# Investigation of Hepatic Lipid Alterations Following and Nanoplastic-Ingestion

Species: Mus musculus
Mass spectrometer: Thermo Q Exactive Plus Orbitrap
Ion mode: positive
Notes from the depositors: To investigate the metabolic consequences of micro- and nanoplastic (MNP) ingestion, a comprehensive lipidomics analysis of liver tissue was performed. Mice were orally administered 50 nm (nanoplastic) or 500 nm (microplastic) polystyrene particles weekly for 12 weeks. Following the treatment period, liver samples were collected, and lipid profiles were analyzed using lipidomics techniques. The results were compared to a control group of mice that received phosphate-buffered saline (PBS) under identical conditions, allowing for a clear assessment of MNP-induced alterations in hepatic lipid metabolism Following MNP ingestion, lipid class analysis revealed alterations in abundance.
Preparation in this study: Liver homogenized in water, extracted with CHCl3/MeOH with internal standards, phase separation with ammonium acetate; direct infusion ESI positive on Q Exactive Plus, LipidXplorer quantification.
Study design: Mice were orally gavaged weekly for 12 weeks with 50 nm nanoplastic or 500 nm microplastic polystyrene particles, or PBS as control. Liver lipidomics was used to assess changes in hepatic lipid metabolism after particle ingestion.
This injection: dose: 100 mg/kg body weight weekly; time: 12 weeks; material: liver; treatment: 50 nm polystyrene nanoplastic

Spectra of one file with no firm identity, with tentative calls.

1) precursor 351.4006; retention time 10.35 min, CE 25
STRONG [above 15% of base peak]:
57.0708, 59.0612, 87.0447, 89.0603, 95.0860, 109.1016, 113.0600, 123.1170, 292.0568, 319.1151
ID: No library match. No confident formula. Low-mass fragments fit 109.1016 C8H13+, 95.0860 C7H11+, 89.0603 C4H9O2+, 87.0447 C4H7O2+, 59.0612 C2H7N2+. Possible markers: 89.0603 (polyethylene glycol unit).

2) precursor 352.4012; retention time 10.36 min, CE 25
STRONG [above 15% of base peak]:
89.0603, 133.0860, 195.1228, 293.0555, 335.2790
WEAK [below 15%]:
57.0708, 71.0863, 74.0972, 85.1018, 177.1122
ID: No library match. No confident formula. Low-mass fragments fit 89.0603 C4H9O2+, 85.1018 C6H13+, 74.0972 C4H12N+, 71.0863 C5H11+. Possible markers: 89.0603 (polyethylene glycol unit).

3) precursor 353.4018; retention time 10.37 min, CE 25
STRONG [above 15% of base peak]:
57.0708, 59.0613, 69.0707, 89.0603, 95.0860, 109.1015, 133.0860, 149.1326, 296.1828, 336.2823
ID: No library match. No confident formula. Low-mass fragments fit 109.1015 C8H13+, 95.0860 C7H11+, 89.0603 C4H9O2+, 69.0707 C5H9+, 59.0613 C2H7N2+. Possible markers: 89.0603 (polyethylene glycol unit).

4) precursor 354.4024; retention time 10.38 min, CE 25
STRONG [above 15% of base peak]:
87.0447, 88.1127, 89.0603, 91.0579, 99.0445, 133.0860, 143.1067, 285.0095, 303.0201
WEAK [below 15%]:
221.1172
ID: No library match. No confident formula. Low-mass fragments fit 99.0445 C5H7O2+, 89.0603 C4H9O2+, 88.1127 C5H14N+, 87.0447 C4H7O2+. Possible markers: 89.0603 (polyethylene glycol unit).

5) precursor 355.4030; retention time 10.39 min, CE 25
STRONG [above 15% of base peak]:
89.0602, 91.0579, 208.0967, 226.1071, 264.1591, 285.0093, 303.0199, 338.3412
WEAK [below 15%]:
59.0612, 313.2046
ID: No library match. No confident formula. Low-mass fragments fit 89.0602 C4H9O2+, 59.0612 C2H7N2+. Possible markers: 89.0602 (polyethylene glycol unit).

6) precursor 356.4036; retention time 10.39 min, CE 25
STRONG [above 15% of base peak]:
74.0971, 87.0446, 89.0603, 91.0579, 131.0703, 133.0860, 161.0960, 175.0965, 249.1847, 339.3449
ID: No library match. No confident formula. Low-mass fragments fit 89.0603 C4H9O2+, 87.0446 C4H7O2+, 74.0971 C4H12N+. Possible markers: 89.0603 (polyethylene glycol unit).

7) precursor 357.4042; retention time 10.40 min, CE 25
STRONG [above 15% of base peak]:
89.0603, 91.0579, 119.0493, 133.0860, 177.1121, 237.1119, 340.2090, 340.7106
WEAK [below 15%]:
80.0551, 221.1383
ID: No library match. No confident formula. Low-mass fragments fit 89.0603 C4H9O2+. Possible markers: 89.0603 (polyethylene glycol unit).

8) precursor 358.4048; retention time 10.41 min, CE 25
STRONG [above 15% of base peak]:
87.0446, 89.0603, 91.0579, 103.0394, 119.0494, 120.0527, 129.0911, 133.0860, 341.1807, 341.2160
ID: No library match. No confident formula. Low-mass fragments fit 103.0394 C4H7O3+, 89.0603 C4H9O2+, 87.0446 C4H7O2+. Possible markers: 89.0603 (polyethylene glycol unit).
